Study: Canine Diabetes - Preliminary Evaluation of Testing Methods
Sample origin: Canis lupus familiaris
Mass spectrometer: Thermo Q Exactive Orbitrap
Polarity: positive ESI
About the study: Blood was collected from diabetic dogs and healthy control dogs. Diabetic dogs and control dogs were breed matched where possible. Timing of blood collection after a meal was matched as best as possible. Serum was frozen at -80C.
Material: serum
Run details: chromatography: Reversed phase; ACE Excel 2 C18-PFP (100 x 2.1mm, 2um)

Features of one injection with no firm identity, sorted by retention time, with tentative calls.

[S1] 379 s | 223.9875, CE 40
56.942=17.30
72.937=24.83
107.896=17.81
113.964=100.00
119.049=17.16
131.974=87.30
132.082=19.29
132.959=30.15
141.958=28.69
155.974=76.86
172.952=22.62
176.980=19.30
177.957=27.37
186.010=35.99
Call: Likely inorganic or metal-containing ion. (p = 0.80) The spectrum may be mixed.

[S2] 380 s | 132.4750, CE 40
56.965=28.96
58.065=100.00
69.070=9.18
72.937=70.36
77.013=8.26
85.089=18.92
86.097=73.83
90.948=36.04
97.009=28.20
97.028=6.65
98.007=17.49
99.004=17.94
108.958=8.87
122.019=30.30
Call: No confident match or formula. The spectrum may be mixed.

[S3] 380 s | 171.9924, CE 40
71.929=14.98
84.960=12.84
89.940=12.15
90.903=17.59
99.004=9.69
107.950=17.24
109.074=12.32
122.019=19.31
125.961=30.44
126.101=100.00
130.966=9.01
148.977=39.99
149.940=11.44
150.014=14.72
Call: Likely inorganic or metal-containing ion. A better scan would help confirm this. (p = 0.78) The spectrum may be mixed.

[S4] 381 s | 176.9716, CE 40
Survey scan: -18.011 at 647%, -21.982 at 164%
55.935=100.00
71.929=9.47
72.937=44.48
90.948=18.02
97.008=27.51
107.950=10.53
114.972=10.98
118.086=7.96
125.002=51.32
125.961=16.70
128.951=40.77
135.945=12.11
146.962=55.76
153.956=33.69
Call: Likely inorganic or metal-containing ion. (p = 0.80)

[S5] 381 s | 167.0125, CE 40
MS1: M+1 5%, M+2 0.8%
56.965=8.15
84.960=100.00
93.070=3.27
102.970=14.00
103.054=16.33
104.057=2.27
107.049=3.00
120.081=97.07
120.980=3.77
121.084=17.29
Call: Reads as calcium adduct ion (CaC5H7N2O2+). (p = 0.86)

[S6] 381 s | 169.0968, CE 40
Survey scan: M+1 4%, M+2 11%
56.965=9.14
70.065=100.00 <C4H8N+ (C4H5NO2 lost)>
72.045=20.85 <C3H6NO+ (C5H7NO lost)>
84.960=54.15
85.963=9.58
86.956=23.68
86.965=7.18
96.866=6.17
98.060=37.99 <C5H8NO+ (C3H5NO lost)>
102.970=9.39
103.974=6.32
116.966=8.39
120.081=6.18
169.097=69.73 <precursor>
Call: [M+H]+ of C8H12N2O2; best candidate, uncertain: Cyclo(-Ala-Pro), CC1N=C(O)C2CCCN2C1=O. Likely class: Carboxylic acids and derivatives. A better scan would help confirm this. (p = 0.66).
Structure candidates for C8H12N2O2 [M+H]+, most likely first: 0.66 Cyclo(-Ala-Pro), CC1N=C(O)C2CCCN2C1=O; 0.34 not listed

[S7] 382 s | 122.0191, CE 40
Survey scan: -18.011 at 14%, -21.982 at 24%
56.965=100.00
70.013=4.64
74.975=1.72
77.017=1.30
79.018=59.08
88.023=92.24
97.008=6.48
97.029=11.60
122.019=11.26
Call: Unassigned.

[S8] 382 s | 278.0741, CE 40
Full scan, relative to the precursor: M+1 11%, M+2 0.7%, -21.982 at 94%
91.862=2.47
92.075=4.19
104.872=2.56
139.037=3.71
162.027=100.00 <C5H5N3NaO2+ (C5H8O3 lost)>
266.835=3.16
278.073=4.69 <precursor>
Call: Tentatively 5-Formyl-deoxycytidine, Nc1nc(=O)n(C2CC(O)C(CO)O2)cc1C=O or a related isomer (C10H13N3O5, [M+Na]+). Likely class: Pyrimidine nucleosides. This ion alone may not settle the call. (p = 0.68)

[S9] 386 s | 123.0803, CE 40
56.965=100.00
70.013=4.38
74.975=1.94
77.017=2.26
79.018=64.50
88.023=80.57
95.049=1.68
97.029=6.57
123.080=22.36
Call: Ion formula probably C8H11O+. The call may need more than this one scan. Much of the strong signal is not assigned to this ion. The spectrum may be mixed.

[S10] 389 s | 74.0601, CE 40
56.050=32.54 <C3H6N+ (H2O lost)>
57.034=15.76 <C3H5O+ (NH3 lost)>
57.070=3.39
58.029=3.20 <C2H4NO+ (CH4 lost)>
68.182=1.70
68.526=2.45
74.060=100.00 <precursor>
Call: Likely formula C3H7NO ([M+H]+, ion C3H8NO+). A better scan would help confirm this. (p = 0.89) The spectrum may be mixed.
Structure candidates for C3H7NO [M+H]+, most likely first: 0.37 Aminoacetone, CC(=O)CN; 0.06 Acetone oxime, CC(C)=NO; 0.03 N-Methylacetamide, CNC(C)=O; 0.03 3-Aminopropanal, NCCC=O; 0.51 not listed

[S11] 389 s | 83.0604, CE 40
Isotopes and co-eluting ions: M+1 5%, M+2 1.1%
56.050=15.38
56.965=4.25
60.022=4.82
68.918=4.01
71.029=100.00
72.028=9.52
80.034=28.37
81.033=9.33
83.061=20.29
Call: Ion formula probably C4H7N2+. A better scan would help confirm this. Much of the strong signal is not assigned to this ion.

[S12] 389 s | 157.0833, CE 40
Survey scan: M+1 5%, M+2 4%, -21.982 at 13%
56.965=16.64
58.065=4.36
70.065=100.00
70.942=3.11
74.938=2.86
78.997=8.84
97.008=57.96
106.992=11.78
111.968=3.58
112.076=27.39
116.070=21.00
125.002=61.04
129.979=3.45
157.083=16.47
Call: Unassigned.

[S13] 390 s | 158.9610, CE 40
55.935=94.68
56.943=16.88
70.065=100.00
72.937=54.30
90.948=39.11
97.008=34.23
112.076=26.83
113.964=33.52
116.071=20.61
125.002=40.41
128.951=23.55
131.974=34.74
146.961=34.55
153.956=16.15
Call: Reads as iron adduct ion (FeC3H5NO3+). (p = 0.97)

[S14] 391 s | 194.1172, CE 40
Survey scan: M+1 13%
58.066=28.44 <C3H8N+ (C8H8O2 lost)>
59.073=1.45
107.049=29.79 <C7H7O+ (C4H9NO lost)>
135.044=100.00 <C8H7O2+ (C3H9N lost)>
136.047=4.98
194.117=54.74 <precursor>
Call: [M]+ of C11H16NO2; best candidate, uncertain: (4-carboxyphenyl)methyl-trimethylazanium, C[N+](C)(C)Cc1ccc(C(=O)O)cc1. (p = 0.58).
Structure candidates for C11H16NO2 [M]+, most likely first: 0.58 (4-carboxyphenyl)methyl-trimethylazanium, C[N+](C)(C)Cc1ccc(C(=O)O)cc1; 0.06 (3-carboxyphenyl)methyl-trimethylazanium, C[N+](C)(C)Cc1cccc(C(=O)O)c1; 0.36 not listed

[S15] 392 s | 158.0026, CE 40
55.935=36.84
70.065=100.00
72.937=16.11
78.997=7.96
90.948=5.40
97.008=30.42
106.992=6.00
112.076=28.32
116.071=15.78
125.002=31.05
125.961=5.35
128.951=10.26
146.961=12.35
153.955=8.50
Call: Likely inorganic or metal-containing ion. A better scan would help confirm this. (p = 0.78) The spectrum may be mixed.

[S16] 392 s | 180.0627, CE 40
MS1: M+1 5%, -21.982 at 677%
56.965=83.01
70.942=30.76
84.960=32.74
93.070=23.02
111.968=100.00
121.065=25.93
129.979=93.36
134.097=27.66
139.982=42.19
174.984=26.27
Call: Ion formula C7H11NNaO3+; adduct and structure open. This ion alone may not settle the call. Much of the strong signal is not assigned to this ion.

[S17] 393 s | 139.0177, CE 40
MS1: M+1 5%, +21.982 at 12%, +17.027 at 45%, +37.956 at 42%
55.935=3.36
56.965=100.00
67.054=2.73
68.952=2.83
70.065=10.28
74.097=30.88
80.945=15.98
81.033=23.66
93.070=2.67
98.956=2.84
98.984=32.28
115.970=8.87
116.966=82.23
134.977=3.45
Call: Reads as calcium adduct ion (CaC4H7N2O+). (p = 0.55)

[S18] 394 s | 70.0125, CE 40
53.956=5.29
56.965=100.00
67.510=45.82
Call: Likely inorganic or metal-containing ion. A better scan would help confirm this. (p = 0.78)

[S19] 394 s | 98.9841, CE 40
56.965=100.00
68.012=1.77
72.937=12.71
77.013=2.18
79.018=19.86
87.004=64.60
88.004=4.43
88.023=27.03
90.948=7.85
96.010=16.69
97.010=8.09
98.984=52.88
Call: Ion formula probably C2H4KO2+. Much of the strong signal is not assigned to this ion. The spectrum may be mixed.

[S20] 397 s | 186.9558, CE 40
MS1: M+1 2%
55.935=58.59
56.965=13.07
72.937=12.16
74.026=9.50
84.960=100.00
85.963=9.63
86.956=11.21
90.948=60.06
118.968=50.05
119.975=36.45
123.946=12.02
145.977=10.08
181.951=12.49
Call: Likely inorganic or metal-containing ion. (p = 0.80)

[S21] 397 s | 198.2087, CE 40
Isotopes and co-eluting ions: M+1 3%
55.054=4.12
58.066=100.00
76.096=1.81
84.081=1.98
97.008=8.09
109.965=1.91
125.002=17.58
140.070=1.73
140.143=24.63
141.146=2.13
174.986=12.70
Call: No annotation.

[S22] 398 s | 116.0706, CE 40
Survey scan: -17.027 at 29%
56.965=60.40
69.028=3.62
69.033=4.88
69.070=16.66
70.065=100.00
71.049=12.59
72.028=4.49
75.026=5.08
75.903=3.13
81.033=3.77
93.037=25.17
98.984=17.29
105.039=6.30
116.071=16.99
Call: Ion formula C5H10NO2+; adduct and structure open. Possibly formed in the source.

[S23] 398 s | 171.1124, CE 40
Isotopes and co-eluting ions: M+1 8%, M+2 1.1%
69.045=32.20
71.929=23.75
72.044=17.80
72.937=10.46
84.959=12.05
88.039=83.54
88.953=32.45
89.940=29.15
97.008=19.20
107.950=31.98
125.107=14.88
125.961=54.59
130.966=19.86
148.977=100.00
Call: Ion formula C8H15N2O2+; adduct and structure open. Much of the strong signal is not assigned to this ion.

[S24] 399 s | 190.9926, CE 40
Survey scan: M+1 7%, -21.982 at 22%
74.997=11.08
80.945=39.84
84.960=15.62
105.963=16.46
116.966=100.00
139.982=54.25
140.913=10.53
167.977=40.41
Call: Likely inorganic or metal-containing ion. (p = 0.80)

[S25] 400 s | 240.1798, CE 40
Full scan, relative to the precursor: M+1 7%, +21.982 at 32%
85.931=72.56
89.060=100.00 <C4H9O2+ (C6H17NO3 lost)>
92.082=79.98
113.084=67.38
Call: Ion formula C10H26NO5+; adduct and structure open. Likely class: Organooxygen compounds. A better scan would help confirm this. (p = 0.97)

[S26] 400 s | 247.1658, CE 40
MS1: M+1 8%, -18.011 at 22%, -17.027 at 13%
52.996=6.13
124.087=100.00 <C6H10N3+ (C6H9N3 lost)>
132.029=6.77
218.998=8.30
Call: Ion formula probably C12H19N6+. A better scan would help confirm this. (p = 0.73)

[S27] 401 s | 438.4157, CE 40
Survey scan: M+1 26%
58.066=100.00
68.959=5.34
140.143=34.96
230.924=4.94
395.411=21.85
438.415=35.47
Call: Precursor loses HNCO to 395.411.

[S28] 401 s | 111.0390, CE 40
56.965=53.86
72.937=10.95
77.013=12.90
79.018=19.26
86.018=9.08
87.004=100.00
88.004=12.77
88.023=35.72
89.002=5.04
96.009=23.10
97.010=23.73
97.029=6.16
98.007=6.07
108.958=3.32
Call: Not annotated. The spectrum may be mixed.

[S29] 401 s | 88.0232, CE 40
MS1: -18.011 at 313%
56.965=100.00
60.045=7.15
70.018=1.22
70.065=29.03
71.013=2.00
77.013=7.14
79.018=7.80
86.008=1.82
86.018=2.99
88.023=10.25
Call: Unassigned.
